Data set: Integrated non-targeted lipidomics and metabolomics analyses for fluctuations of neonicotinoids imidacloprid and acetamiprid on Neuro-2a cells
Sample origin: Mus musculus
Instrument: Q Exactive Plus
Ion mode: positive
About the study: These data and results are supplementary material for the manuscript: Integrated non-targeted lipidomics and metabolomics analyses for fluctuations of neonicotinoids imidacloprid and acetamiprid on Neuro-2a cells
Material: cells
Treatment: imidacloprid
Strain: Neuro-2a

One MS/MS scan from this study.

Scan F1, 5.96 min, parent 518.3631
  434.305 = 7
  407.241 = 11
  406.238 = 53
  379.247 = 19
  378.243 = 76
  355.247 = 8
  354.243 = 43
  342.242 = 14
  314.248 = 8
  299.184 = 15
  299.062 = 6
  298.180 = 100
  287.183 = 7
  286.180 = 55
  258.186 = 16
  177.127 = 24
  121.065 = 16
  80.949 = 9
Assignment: Tentative formulas, best first: C34H48NO3+ (68% of fragment height). Under C34H48NO3+: fragments: 434.305 C29H40NO2+, 406.238 C26H32NO3+, 378.243 C25H32NO2+, 354.243 C23H32NO2+, 314.248 C21H32NO+, 298.180 C19H24NO2+, 286.180 C18H24NO2+, 258.186 C17H24NO+, 177.127 C12H17O+, 121.065 C8H9O+.
